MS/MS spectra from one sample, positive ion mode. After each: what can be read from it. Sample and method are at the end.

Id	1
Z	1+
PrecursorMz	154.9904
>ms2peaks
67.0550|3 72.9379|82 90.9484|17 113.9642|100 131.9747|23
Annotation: Likely inorganic or metal-containing ion. (p = 0.80). Elutes at 417 s.

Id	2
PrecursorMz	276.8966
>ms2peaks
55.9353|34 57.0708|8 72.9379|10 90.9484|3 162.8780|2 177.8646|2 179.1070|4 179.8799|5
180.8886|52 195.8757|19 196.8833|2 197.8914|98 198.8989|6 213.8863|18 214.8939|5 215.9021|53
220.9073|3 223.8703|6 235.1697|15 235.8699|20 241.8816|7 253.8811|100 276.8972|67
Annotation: Likely inorganic or metal-containing ion. (p = 0.80). Elutes at 417 s.

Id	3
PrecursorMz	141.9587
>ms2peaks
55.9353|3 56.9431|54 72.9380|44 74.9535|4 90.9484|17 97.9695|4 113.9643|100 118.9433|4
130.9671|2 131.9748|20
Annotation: Likely inorganic or metal-containing ion. (p = 0.80). Elutes at 418 s.

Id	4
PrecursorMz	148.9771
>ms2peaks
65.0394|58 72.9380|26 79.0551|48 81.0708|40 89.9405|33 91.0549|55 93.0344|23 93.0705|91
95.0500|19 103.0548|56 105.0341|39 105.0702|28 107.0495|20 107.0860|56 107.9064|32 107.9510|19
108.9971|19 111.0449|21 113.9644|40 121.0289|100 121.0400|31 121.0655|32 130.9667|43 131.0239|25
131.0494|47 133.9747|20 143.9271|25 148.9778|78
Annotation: Likely inorganic or metal-containing ion. This scan alone may not settle the call. (p = 0.78). Elutes at 418 s.

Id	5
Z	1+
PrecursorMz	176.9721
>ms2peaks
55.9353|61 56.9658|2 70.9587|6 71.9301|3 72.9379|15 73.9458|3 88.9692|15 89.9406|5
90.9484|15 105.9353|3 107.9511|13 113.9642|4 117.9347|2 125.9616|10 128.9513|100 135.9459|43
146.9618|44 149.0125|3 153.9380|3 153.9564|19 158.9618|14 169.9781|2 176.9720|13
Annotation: Likely inorganic or metal-containing ion. (p = 0.80). Elutes at 418 s.

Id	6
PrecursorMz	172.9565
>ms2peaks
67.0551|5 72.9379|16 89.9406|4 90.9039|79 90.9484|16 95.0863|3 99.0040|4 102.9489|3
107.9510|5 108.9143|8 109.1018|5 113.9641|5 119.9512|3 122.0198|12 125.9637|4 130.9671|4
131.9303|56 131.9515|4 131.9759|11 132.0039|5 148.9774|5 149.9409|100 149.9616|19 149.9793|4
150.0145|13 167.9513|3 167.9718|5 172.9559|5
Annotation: Likely inorganic or metal-containing ion. (p = 0.80). Elutes at 419 s.

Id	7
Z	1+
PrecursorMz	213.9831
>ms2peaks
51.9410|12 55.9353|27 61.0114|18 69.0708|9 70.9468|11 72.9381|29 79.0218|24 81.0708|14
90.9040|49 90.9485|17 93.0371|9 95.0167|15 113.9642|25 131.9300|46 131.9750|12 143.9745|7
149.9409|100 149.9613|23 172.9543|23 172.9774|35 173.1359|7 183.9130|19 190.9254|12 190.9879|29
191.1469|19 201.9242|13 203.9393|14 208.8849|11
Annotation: Likely inorganic or metal-containing ion. (p = 0.80). Elutes at 419 s.

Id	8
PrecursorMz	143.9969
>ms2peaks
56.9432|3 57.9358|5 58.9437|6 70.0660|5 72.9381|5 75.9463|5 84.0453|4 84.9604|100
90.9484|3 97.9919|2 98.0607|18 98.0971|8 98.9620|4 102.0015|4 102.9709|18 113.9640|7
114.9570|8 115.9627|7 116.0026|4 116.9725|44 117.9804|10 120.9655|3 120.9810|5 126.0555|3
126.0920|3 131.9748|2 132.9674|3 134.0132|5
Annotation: Likely inorganic or metal-containing ion. This scan alone may not settle the call. (p = 0.78). Elutes at 419 s.

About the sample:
Species: Mus musculus
MS platform: Q Exactive Plus
Preparation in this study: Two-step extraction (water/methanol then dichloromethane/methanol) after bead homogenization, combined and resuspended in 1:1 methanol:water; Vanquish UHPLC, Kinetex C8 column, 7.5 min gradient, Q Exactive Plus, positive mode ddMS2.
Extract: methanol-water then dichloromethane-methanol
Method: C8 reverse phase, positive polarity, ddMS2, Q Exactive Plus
Treatment: uninfected control
Latitude and longitude as deposited: 35.19 N, 97.44 W
Material: lung tissue
Health: healthy
Project: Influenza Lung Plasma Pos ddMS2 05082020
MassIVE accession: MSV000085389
